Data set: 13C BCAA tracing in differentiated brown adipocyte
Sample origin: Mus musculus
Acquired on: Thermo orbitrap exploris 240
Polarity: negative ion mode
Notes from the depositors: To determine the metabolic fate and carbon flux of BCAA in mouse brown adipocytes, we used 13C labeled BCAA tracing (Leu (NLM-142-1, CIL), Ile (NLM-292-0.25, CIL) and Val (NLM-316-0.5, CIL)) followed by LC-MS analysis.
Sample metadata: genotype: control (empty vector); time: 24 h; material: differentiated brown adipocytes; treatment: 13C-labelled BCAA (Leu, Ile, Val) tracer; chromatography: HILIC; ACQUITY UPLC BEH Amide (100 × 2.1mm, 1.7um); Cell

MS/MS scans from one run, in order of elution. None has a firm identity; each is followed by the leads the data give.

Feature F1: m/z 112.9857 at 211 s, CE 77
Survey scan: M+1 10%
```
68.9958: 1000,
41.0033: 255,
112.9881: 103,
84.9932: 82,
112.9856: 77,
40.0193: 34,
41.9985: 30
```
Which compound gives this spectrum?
[M-H]- of C2HF3O2, probably Trifluoroacetic acid, O=C(O)C(F)(F)F. Likely class: Carboxylic acids and derivatives. Estimated probability 0.81.
Possible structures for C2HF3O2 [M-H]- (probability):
- Trifluoroacetic acid, O=C(O)C(F)(F)F (0.81)
- other (0.19)
Peaks:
- m/z 112.9856 C2F3O2- precursor
- m/z 68.9958 CF3-

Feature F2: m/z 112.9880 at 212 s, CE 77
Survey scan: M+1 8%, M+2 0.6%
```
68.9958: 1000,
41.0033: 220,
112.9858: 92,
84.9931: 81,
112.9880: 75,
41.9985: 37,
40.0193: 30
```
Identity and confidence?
C4HO4-; most likely C4H2O4 as [M-H]-. No structure assigned.

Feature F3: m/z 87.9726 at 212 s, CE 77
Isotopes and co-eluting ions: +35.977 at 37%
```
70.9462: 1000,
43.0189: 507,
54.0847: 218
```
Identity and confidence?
Likely inorganic or metal-containing ion. A better scan would help confirm this. Estimated probability 0.78.

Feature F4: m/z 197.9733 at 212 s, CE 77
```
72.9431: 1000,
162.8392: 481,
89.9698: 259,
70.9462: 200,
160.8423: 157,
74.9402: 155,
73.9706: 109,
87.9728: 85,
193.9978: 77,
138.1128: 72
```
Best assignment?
Likely inorganic or metal-containing ion. Estimated probability 0.80.

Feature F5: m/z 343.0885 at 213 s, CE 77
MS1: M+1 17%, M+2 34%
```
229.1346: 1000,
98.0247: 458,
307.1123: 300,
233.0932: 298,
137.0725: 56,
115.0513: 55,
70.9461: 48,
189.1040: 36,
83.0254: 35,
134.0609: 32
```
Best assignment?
[M+Cl]- of C15H20N2O3S, probably benzylpenilloic acid, CC1(C)SC(CNC(=O)Cc2ccccc2)NC1C(=O)O. Another ion of the same compound would help confirm this. Estimated probability 0.73.
Peaks:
- m/z 307.1123 C15H19N2O3S-
- m/z 233.0932 C12H13N2O3-
- m/z 229.1346 C14H17N2O-
- m/z 137.0725 C7H9N2O-
- m/z 115.0513 C4H7N2O2-
- m/z 98.0247 C4H4NO2-

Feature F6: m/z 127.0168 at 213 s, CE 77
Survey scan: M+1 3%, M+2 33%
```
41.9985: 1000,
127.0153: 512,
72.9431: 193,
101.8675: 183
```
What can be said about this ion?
Tentative composition C4H3N2O3-. Estimated probability 0.81.
Possible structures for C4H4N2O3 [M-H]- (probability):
- Barbituric acid, O=C1CC(=O)NC(=O)N1 (0.07)
- 5-hydroxy-2-oxo-1,3-dihydroimidazole-4-carbaldehyde, O=Cc1[nH]c(=O)[nH]c1O (0.05)
- other (0.88)
Peaks:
- m/z 127.0153 C4H3N2O3- precursor
- m/z 41.9985 CNO-

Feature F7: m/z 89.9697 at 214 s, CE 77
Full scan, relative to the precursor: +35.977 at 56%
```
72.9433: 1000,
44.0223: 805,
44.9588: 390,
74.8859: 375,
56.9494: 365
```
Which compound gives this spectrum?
Likely inorganic or metal-containing ion. Estimated probability 0.65.

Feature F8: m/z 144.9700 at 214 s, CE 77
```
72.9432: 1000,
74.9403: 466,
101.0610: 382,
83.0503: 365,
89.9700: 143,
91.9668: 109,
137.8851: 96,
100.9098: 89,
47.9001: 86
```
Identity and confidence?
Likely inorganic or metal-containing ion. Estimated probability 0.80.

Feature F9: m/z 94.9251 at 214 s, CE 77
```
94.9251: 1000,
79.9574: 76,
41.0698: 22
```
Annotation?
Likely inorganic or metal-containing ion. A better scan would help confirm this. Estimated probability 0.78.

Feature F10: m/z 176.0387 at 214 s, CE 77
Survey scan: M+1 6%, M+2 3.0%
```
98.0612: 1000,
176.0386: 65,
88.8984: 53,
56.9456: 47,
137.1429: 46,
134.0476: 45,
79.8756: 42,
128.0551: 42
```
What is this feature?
C6H10NO3S-; most likely C6H11NO3S as [M-H]-. No structure assigned. Estimated probability 0.88.
Peaks:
- m/z 176.0386 C6H10NO3S- precursor
- m/z 98.0612 C5H8NO-

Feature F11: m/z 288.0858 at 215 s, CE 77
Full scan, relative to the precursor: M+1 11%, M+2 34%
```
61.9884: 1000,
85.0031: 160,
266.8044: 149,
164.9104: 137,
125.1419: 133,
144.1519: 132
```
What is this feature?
Ranked ion formulas (unconfirmed): C9H19ClNO7- (35% of fragment height). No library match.

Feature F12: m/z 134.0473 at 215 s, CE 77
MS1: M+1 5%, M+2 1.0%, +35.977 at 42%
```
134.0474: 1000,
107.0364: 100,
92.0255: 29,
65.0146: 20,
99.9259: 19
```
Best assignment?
[M-H]- of C5H5N5, probably Adenine, Nc1nc[nH]c2ncnc1-2. Estimated probability 0.75.
Possible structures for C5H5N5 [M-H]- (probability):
- Adenine, Nc1nc[nH]c2ncnc1-2 (0.75)
- other (0.25)
Peaks:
- m/z 134.0474 C5H4N5- precursor
- m/z 107.0364 C4H3N4-
- m/z 92.0255 C4H2N3-
- m/z 65.0146 C3HN2-

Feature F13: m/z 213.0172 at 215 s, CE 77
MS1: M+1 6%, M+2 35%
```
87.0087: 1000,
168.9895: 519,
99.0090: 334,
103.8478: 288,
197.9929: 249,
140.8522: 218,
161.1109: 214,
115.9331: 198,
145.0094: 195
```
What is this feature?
Tentative composition C6H10ClO6-.

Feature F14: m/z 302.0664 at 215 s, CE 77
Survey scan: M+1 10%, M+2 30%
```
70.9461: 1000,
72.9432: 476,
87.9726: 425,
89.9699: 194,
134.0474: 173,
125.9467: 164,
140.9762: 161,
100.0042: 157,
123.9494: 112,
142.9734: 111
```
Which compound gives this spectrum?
Likely inorganic or metal-containing ion. Estimated probability 0.80.

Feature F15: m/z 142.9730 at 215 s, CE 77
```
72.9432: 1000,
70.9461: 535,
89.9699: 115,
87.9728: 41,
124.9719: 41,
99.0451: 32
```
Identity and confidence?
Likely inorganic or metal-containing ion. Estimated probability 0.80.
